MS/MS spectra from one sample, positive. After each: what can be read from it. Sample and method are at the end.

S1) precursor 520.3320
133.0872 <1000>(C6H13O3+ (*CCOCCOCCO)) 89.0620 <581> 177.1129 <235>(C8H17O4+ (*CCOCCOCCOCCO)) 110.0730 <114> 503.3018 <113> 86.0987 <97> 134.0883 <76> 459.2717 <71> 90.0639 <68> 159.0895 <59>
Annotation: Likely undecaethylene glycol, OCCOCCOCCOCCOCCOCCOCCOCCOCCOCCOCCO (C22H46O12, [M+NH4]+). This scan alone may not settle the call. tR 3.1 min.
Candidates for C22H46O12 [M+NH4]+, with the chance of each: undecaethylene glycol, OCCOCCOCCOCCOCCOCCOCCOCCOCCOCCOCCO 0.79; other 0.21

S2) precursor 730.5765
184.0745 <1000> 339.2879 <562> 337.2720 <218> 294.3227 <170> 338.2861 <150>(C24H36N+) 392.2956 <113> 504.7258 <104> 185.0754 <103> 590.5292 <101>(C34H73NO4P+ loss of C7H8O3) 644.8735 <99>
Annotation: The ion is C41H81NO7P+. This scan alone may not settle the call. tR 6.6 min.

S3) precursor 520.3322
133.0869 <1000>(C6H13O3+) 89.0614 <659> 177.1132 <261>(C8H17O4+) 134.0899 <95> 503.3083 <84>(C22H47O12+ loss of NH3) 221.1387 <72>(C10H21O5+) 90.0640 <69> 87.0460 <53> 178.1152 <44> 131.0722 <43>
Annotation: [M+NH4]+ of C22H46O12; best candidate, uncertain: undecaethylene glycol, OCCOCCOCCOCCOCCOCCOCCOCCOCCOCCOCCO. This scan alone may not settle the call. tR 3.2 min.
Candidates for C22H46O12 [M+NH4]+, with the chance of each: undecaethylene glycol, OCCOCCOCCOCCOCCOCCOCCOCCOCCOCCOCCO 0.70; CCOC(O)COCCOCCOCCOCCOCCOCCOCCOCCOCCO 0.03; other 0.27

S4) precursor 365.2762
240.2332 <1000>(C15H30NO+ loss of C4H8NNaO2) 307.2689 <717> 262.2168 <185>(C17H28NO+ loss of C2H10NNaO2) 241.2360 <163> 308.2737 <142> 136.0704 <95> 237.9935 <82> 185.0926 <78> 210.9355 <78> 320.2022 <69>
Annotation: [M+Na]+ of C19H38N2O3; probably Lauramidopropyl betaine, CCCCCCCCCCCC(=O)NCCC[N+](C)(C)CC(=O)[O-] or a near isomer. Another ion of the same compound would help confirm this. tR 5.3 min.

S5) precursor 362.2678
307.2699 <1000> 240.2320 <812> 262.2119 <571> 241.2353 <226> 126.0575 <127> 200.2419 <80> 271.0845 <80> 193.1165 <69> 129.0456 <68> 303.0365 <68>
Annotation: Fragments with one fitting formula: 129.0456 C8H5N2+. tR 5.4 min.

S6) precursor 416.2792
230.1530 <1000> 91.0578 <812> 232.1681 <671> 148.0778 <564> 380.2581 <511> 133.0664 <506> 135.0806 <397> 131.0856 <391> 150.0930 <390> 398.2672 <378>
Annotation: [M+H]+ of C25H37NO4: Salmeterol, OCc1cc(C(O)CNCCCCCCOCCCCc2ccccc2)ccc1O, or an isomer much like it. tR 4.9 min.

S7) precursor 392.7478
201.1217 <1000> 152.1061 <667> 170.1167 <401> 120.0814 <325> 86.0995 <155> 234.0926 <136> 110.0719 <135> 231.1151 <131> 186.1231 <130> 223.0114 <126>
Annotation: Fragments with one fitting formula: 120.0814 C8H10N+. tR 3.7 min.

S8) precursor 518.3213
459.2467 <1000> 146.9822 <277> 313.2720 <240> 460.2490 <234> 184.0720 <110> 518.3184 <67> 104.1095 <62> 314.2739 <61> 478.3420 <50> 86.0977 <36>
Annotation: The ion is C24H50NNaO7P+. This scan alone may not settle the call. tR 6.7 min.

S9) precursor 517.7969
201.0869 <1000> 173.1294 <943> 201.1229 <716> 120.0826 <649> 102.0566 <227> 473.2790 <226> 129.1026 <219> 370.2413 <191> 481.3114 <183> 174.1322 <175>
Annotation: No confident match or formula. tR 3.9 min.

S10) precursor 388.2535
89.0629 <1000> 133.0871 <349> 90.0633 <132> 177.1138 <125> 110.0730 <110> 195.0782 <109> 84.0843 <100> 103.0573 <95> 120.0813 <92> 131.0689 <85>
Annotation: Best ion formula, uncertain: C16H38NO9+. Some main peaks are unassigned, so the spectrum may be mixed. tR 3.1 min.

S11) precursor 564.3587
133.0872 <1000>(C6H13O3+) 89.0614 <459> 547.3353 <348>(C24H51O13+ loss of NH3) 177.1126 <337>(C8H17O4+) 221.1373 <140> 353.2151 <70> 283.1771 <67>(C12H27O7+) 265.1677 <57> 371.2253 <52> 397.2447 <48>
Annotation: [M+NH4]+ of C24H50O13; probably dodecaethylene glycol, OCCOCCOCCOCCOCCOCCOCCOCCOCCOCCOCCOCCO or a near isomer. tR 3.3 min.
Candidates for C24H50O13 [M+NH4]+, with the chance of each: dodecaethylene glycol, OCCOCCOCCOCCOCCOCCOCCOCCOCCOCCOCCOCCO 0.46; other 0.54

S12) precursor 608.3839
133.0872 <1000>(C6H13O3+ (*CCOCCOCCO)) 89.0618 <414> 591.3671 <287> 177.1119 <269>(C8H17O4+ (*CCOCCOCCOCCO)) 173.1305 <197> 129.1032 <186> 131.0727 <177> 608.3773 <159> 134.0922 <149> 159.0902 <140>
Annotation: Likely HO-PEG13-OH, OCCOCCOCCOCCOCCOCCOCCOCCOCCOCCOCCOCCOCCO (C26H54O14, [M+NH4]+). tR 3.4 min.
Candidates for C26H54O14 [M+NH4]+, with the chance of each: HO-PEG13-OH, OCCOCCOCCOCCOCCOCCOCCOCCOCCOCCOCCOCCOCCO 0.85; other 0.15

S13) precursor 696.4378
133.0870 <1000>(C6H13O3+ (*CCOCCOCCO)) 177.1128 <398>(C8H17O4+ (*CCOCCOCCOCCO)) 221.1392 <266>(C10H21O5+ (*CCOCCOCCOCCOCCO)) 696.4357 <241>(C30H66NO16+ precursor) 679.4062 <240> 89.0608 <173>(C4H9O2+ (*CCOCCO)) 239.1475 <127> 129.1029 <122> 131.0741 <120> 485.2906 <86>
Annotation: Likely HO-PEG15-OH, OCCOCCOCCOCCOCCOCCOCCOCCOCCOCCOCCOCCOCCOCCOCCO (C30H62O16, [M+NH4]+). This scan alone may not settle the call. tR 3.6 min.
Candidates for C30H62O16 [M+NH4]+, with the chance of each: HO-PEG15-OH, OCCOCCOCCOCCOCCOCCOCCOCCOCCOCCOCCOCCOCCOCCOCCO 0.79; other 0.21

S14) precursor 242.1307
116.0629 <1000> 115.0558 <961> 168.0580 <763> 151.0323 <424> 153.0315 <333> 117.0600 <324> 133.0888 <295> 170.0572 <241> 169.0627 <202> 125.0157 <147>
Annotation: No confident match or formula. tR 3.8 min.

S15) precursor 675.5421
184.0765 <1000> 185.0784 <207> 104.1077 <161>(C5H14NO+) 335.2185 <132> 272.1846 <107> 482.2737 <103> 187.0257 <95> 367.1008 <94> 259.1109 <89>(C12H20O4P+) 345.1256 <85>
Annotation: Likely the lipid SM 32:1;O2 (C37H75N2O6P, [M+H]+). tR 6.4 min.

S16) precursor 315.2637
212.2010 <1000>(C13H26NO+ loss of C4H9NO2) 155.1437 <232>(C10H19O+ loss of C7H16N2O2) 213.2046 <220> 95.0877 <59> 137.1336 <43>(C10H17+ loss of C7H18N2O3)
Annotation: [M+H]+ of C17H34N2O3; best candidate, uncertain: 2-[3-(decanoylamino)propyl-dimethylazaniumyl]acetate, CCCCCCCCCC(=O)NCCC[N+](C)(C)CC(=O)[O-]. tR 4.7 min.
Candidates for C17H34N2O3 [M+H]+, with the chance of each: 2-[3-(decanoylamino)propyl-dimethylazaniumyl]acetate, CCCCCCCCCC(=O)NCCC[N+](C)(C)CC(=O)[O-] 0.53; other 0.47

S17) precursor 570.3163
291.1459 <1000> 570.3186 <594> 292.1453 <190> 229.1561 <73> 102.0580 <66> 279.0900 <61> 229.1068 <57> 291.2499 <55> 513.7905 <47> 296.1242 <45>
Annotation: Tentative formulas, best first: C31H44N3O7+ 0.15. tR 3.1 min.

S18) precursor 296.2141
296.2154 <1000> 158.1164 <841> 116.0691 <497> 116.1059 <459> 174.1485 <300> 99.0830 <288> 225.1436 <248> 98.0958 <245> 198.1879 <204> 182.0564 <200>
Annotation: Unknown. tR 3.1 min.

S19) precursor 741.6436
268.2648 <1000>(C17H34NO+) 371.3264 <256>(C21H43N2O3+) 269.2657 <203> 393.3084 <92>(C18H41N4O5+) 270.2667 <47> 184.0713 <47> 372.3353 <43>
Annotation: Best ion formula, uncertain: C42H85N4O6+. tR 6.0 min.
Candidates for C21H42N2O3 [2M+H]+, with the chance of each: Myristamidopropyl betaine, CCCCCCCCCCCCCC(=O)NCCC[N+](C)(C)CC(=O)[O-] 0.30; other 0.70

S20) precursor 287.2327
184.1697 <1000>(C11H22NO+ (*CCCNC(=O)CCCCCCC)) 127.1125 <225>(C8H15O+ (*C(=O)CCCCCCC)) 185.1724 <170> 109.1044 <45>
Annotation: Likely carboxymethyl-dimethyl-[3-(octanoylamino)propyl]azanium, CCCCCCCC(=O)NCCC[N+](C)(C)CC(=O)[O-] (C15H30N2O3, [M+H]+). tR 3.9 min.
Candidates for C15H30N2O3 [M+H]+, with the chance of each: carboxymethyl-dimethyl-[3-(octanoylamino)propyl]azanium, CCCCCCCC(=O)NCCC[N+](C)(C)CC(=O)[O-] 0.82; other 0.18

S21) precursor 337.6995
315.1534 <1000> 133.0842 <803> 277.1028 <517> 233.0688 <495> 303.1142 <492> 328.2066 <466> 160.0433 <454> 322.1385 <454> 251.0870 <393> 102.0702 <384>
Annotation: No annotation. tR 3.5 min.

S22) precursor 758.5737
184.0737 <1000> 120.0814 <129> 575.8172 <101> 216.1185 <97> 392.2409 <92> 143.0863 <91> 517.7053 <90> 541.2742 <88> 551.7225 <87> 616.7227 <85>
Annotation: Fragments with one fitting formula: 143.0863 C11H11+, 120.0814 C8H10N+. tR 5.8 min.

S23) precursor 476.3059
133.0868 <1000>(C6H13O3+ (*CCOCCOCCO)) 89.0613 <848> 459.2798 <223>(C20H43O11+ loss of NH3) 177.1155 <185>(C11H15NO+•) 134.0916 <157> 221.1415 <107>(C13H19NO2+•) 460.2761 <107>(C19H42NO11+ loss of CH4) 354.1234 <80> 102.0568 <79> 221.1023 <78>(C9H17O6+)
Annotation: Likely decaethylene glycol, OCCOCCOCCOCCOCCOCCOCCOCCOCCOCCO (C20H42O11, [M+NH4]+). tR 2.9 min.
Candidates for C20H42O11 [M+NH4]+, with the chance of each: decaethylene glycol, OCCOCCOCCOCCOCCOCCOCCOCCOCCOCCO 0.85; other 0.15

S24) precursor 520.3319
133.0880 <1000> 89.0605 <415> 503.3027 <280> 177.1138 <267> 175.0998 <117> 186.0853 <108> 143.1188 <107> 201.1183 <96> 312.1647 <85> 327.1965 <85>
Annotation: The ion is C22H50NO12+. tR 3.1 min.

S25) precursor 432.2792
133.0866 <1000>(C6H13O3+) 89.0620 <729> 177.1134 <241>(C8H17O4+) 415.2552 <167>(C18H39O10+ loss of NH3) 90.0650 <71> 134.0929 <71> 221.1342 <51>(C17H17+) 117.0934 <42> 215.1393 <39> 283.1725 <39>
Annotation: Best ion formula, uncertain: C18H42NO10+. This scan alone may not settle the call. tR 3.2 min.

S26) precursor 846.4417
415.2105 <1000> 437.1909 <819>(C33H25O+) 119.0861 <531>(C9H11+) 281.1381 <314>(C15H21O5+) 416.2117 <207> 135.0809 <194>(C9H11O+) 147.0675 <53> 129.0558 <48>(C6H9O3+) 432.2374 <44> 433.2396 <44>(C28H33O4+)
Annotation: Ion C48H64NO12+, likely [2M+NH4]+ of C24H30O6; structure open. Another ion of the same compound would help confirm this. tR 6.1 min.

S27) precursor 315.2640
212.2023 <1000>(C13H26NO+ loss of C4H9NO2) 155.1450 <139> 213.2045 <111> 81.0752 <37> 138.1342 <34> 149.1181 <33>
Annotation: [M+H]+ of C17H34N2O3; best candidate, uncertain: 2-[3-(decanoylamino)propyl-dimethylazaniumyl]acetate, CCCCCCCCCC(=O)NCCC[N+](C)(C)CC(=O)[O-]. This scan alone may not settle the call. tR 4.5 min.
Candidates for C17H34N2O3 [M+H]+, with the chance of each: 2-[3-(decanoylamino)propyl-dimethylazaniumyl]acetate, CCCCCCCCCC(=O)NCCC[N+](C)(C)CC(=O)[O-] 0.56; other 0.44

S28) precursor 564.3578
133.0865 <1000>(C6H13O3+ (*CCOCCOCCO)) 177.1129 <417>(C8H17O4+ (*CCOCCOCCOCCO)) 547.3303 <181> 89.0649 <162> 120.0830 <120> 134.0931 <115> 265.1608 <111>(C19H21O+) 275.1190 <71> 229.1215 <70> 198.0865 <67>
Annotation: Likely dodecaethylene glycol, OCCOCCOCCOCCOCCOCCOCCOCCOCCOCCOCCOCCO (C24H50O13, [M+NH4]+). Class: Organooxygen compounds. tR 3.1 min.
Candidates for C24H50O13 [M+NH4]+, with the chance of each: dodecaethylene glycol, OCCOCCOCCOCCOCCOCCOCCOCCOCCOCCOCCOCCO 0.82; OCCOCCOCCOCCOCCOCCCCOCCOCCOCCOCCOCCOO 0.05; COC(COCCOCCOCCOCCOCCOCCOCCOCCOCCOCCO)OC 0.03; other 0.10

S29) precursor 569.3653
229.1552 <1000>(C11H21N2O3+) 201.1238 <398>(C9H17N2O3+) 229.1191 <371>(C10H17N2O4+) 242.1494 <145>(C9H18N6O2+•) 440.3203 <135> 230.1588 <134> 470.2639 <128>(C21H36N5O7+ loss of C6H13N) 342.2008 <127>(C11H28N5O7+) 555.3865 <88> 328.2256 <77>
Annotation: Best ion formula, uncertain: C27H49N6O7+. This scan alone may not settle the call. tR 4.6 min.

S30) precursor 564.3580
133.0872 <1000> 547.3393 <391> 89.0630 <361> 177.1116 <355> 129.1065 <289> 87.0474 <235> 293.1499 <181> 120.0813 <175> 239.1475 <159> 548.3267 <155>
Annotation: Likely dodecaethylene glycol, OCCOCCOCCOCCOCCOCCOCCOCCOCCOCCOCCOCCO (C24H50O13, [M+NH4]+). tR 3.0 min.

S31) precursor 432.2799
133.0872 <1000>(C6H13O3+) 89.0620 <762> 177.1119 <177>(C8H17O4+) 188.0715 <80>(C11H10NO2+) 90.0659 <73> 227.1052 <69> 415.2534 <59>(C18H39O10+ loss of NH3) 143.1190 <47> 117.0916 <46>(C6H13O2+) 175.0728 <46>
Annotation: Best ion formula, uncertain: C18H42NO10+. This scan alone may not settle the call. tR 0.6 min.

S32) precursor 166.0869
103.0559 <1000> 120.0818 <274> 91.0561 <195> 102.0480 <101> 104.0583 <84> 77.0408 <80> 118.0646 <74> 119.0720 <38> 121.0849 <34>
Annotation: Best ion formula, uncertain: C9H12NO2+. Some main peaks are unassigned, so the spectrum may be mixed. tR 0.5 min.

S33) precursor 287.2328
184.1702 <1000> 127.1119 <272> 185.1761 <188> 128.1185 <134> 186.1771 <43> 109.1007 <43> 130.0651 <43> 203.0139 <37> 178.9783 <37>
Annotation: Tentative formulas, best first: C15H31N2O3+ 0.40. tR 3.8 min.

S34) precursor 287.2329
184.1704 <1000>(C11H22NO+ (*CCCNC(=O)CCCCCCC)) 127.1125 <295>(C8H15O+ (*C(=O)CCCCCCC)) 185.1724 <156> 128.1153 <67> 109.1025 <64>(C8H13+ loss of C7H18N2O3)
Annotation: Likely carboxymethyl-dimethyl-[3-(octanoylamino)propyl]azanium, CCCCCCCC(=O)NCCC[N+](C)(C)CC(=O)[O-] (C15H30N2O3, [M+H]+). tR 3.9 min.
Candidates for C15H30N2O3 [M+H]+, with the chance of each: carboxymethyl-dimethyl-[3-(octanoylamino)propyl]azanium, CCCCCCCC(=O)NCCC[N+](C)(C)CC(=O)[O-] 0.82; other 0.18

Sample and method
Organism or sample type: Homo sapiens
MS platform: maXis
Sample: material: sputum; method: Bruker maXis Impact II, C18 reversed-phase LC-MS/MS; extract: ethyl acetate and methanol; clinical group: cystic fibrosis
Dataset: Longitudinal CF Sputum Samples
Repository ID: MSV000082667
